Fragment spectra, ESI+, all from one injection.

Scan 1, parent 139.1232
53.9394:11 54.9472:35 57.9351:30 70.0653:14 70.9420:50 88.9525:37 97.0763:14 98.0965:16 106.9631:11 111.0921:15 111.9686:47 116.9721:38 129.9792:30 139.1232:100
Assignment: Ion formula probably C8H15N2+. Much of the strong signal is not assigned to this ion. The spectrum may be mixed. Elutes at 135 s. Collision energy 57.

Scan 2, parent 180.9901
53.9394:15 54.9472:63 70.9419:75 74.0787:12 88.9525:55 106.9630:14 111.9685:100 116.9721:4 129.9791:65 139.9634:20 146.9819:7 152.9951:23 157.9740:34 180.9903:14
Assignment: Reads as inorganic or metal-containing ion. Elutes at 139 s. Collision energy 57.

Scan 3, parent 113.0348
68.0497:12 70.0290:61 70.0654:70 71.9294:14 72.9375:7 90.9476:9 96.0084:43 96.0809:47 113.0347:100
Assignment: Ion formula C4H5N2O2+; adduct and structure open. The spectrum may be mixed. Elutes at 140 s. Collision energy 57.

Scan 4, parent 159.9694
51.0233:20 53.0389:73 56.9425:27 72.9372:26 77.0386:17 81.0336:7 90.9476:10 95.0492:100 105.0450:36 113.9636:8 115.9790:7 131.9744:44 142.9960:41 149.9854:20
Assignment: Neutral losses: CO to 131.9744. Elutes at 147 s. Collision energy 57.

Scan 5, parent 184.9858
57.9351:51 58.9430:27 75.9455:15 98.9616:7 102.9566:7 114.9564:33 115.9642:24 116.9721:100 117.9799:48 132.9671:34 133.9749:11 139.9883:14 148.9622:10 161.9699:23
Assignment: Reads as inorganic or metal-containing ion. Elutes at 154 s. Collision energy 57.

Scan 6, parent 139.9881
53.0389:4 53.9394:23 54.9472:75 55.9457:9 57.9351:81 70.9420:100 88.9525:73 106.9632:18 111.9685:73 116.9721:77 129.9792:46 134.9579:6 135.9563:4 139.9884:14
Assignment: Reads as inorganic or metal-containing ion. The spectrum may be mixed. Elutes at 156 s. Collision energy 57.

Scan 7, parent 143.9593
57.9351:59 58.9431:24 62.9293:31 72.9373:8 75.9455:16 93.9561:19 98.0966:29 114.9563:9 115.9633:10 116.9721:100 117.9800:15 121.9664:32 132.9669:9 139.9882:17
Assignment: Reads as inorganic or metal-containing ion. Elutes at 158 s. Collision energy 57.

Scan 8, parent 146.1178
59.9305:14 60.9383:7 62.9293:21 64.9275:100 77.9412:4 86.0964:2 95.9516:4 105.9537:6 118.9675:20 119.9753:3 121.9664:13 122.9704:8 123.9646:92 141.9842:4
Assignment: Ion formula probably C7H16NO2+. Much of the strong signal is not assigned to this ion. The spectrum may be mixed. Elutes at 168 s. Collision energy 57.

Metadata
Source given for the study: Eggerthella lenta
MS platform: Thermo Q Exactive HF hybrid Orbitrap
Run details: sample: R_2243_TP3i_3; material: Bacterial culture supernatant; arg group: R; time: 44; chromatography: HILIC; ACQUITY UPLC BEH Amide (150 x 2.1mm,1.7um); time point: TP3
Study: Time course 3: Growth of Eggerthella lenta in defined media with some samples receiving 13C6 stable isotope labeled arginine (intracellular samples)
